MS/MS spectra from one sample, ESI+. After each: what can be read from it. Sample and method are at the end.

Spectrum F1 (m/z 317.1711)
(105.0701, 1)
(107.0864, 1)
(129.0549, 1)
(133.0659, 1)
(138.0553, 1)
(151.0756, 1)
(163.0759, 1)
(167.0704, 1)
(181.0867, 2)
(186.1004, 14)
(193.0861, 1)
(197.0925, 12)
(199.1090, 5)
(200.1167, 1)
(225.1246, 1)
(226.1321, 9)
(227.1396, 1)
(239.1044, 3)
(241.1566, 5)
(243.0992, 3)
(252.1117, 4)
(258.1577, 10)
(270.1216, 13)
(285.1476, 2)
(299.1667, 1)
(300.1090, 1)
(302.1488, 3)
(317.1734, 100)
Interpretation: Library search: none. No confident formula. Low-mass fragments fit 138.0553 C7H8NO2+, 129.0549 C6H9O3+, 107.0864 C8H11+, 105.0701 C8H9+. Observed at 1.7 min.

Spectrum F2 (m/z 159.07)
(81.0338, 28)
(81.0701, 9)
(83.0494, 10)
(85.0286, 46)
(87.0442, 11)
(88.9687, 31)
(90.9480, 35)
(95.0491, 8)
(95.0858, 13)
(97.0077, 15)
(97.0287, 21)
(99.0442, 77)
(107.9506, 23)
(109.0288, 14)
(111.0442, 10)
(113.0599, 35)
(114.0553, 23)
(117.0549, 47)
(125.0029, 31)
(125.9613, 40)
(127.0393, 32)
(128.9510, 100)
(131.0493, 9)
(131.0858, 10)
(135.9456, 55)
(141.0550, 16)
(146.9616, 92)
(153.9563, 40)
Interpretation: Likely inorganic or metal-containing ion. This scan alone may not settle the call. (p = 0.78). Observed at 1.7 min.

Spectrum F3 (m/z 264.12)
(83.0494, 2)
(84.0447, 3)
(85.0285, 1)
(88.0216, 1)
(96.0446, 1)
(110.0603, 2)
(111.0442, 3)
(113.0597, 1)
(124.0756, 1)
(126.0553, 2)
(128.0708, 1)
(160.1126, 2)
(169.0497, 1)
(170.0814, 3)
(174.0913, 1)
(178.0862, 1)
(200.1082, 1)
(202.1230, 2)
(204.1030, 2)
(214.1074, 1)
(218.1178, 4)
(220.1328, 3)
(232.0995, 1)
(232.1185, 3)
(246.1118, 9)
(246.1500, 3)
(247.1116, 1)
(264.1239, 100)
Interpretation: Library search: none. No confident formula. Low-mass fragments fit 170.0814 C8H12NO3+, 128.0708 C6H10NO2+, 126.0553 C6H8NO2+, 124.0756 C7H10NO+, 113.0597 C6H9O2+, 111.0442 C6H7O2+, 110.0603 C6H8NO+, 96.0446 C5H6NO+, 85.0285 C4H5O2+, 84.0447 C4H6NO+, 83.0494 C5H7O+. Commonly read as 84.0447 (glutamate or glutamine fragment), though other structures fit. Observed at 1.7 min.

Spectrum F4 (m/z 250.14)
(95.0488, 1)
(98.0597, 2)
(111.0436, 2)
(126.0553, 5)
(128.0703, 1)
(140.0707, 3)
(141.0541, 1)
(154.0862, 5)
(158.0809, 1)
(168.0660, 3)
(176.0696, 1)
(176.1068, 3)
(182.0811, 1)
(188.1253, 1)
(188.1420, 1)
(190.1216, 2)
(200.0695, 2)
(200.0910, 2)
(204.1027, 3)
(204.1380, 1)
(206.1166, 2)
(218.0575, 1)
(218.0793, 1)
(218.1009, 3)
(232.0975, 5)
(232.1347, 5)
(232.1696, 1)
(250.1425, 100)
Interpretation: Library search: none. No confident formula. Low-mass fragments fit 154.0862 C8H12NO2+, 140.0707 C7H10NO2+, 126.0553 C6H8NO2+. Observed at 1.7 min.

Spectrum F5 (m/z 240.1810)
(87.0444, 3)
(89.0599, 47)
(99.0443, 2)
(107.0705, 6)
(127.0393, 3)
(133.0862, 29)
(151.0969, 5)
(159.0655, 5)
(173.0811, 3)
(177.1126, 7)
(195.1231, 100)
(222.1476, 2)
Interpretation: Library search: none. No confident formula. Low-mass fragments fit 151.0969 C6H15O4+, 107.0705 C4H11O3+. Observed at 1.8 min.

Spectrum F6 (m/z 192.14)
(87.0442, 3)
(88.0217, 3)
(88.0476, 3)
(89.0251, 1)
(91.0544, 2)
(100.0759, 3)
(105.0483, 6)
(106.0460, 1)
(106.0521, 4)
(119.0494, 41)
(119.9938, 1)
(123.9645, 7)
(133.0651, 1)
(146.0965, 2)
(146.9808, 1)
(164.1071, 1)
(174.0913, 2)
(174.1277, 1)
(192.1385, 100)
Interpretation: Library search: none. No confident formula. Low-mass fragments fit 100.0759 C5H10NO+. Observed at 1.8 min.

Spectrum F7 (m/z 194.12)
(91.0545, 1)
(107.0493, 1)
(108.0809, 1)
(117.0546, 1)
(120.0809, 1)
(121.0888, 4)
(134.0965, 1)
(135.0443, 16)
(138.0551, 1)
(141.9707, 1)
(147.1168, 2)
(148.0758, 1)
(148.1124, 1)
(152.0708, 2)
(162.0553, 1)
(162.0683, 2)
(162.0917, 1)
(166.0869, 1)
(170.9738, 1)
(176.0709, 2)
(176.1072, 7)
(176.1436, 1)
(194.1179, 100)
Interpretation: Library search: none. No confident formula. Low-mass fragments fit 166.0869 C9H12NO2+. Observed at 1.8 min.

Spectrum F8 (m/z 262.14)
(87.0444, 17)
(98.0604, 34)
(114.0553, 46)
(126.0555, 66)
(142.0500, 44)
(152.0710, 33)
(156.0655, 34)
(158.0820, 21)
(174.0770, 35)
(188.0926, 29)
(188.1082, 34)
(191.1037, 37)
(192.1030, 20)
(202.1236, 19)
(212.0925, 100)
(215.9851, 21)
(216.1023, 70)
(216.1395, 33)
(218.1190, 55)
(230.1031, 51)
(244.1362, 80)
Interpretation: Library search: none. No confident formula. Low-mass fragments fit 158.0820 C7H12NO3+, 156.0655 C7H10NO3+, 152.0710 C8H10NO2+, 142.0500 C6H8NO3+, 126.0555 C6H8NO2+, 114.0553 C5H8NO2+, 98.0604 C5H8NO+, 87.0444 C4H7O2+. Observed at 1.8 min.

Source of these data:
Source given for the study: environmental samples
Acquired on: Q Exactive
Sample: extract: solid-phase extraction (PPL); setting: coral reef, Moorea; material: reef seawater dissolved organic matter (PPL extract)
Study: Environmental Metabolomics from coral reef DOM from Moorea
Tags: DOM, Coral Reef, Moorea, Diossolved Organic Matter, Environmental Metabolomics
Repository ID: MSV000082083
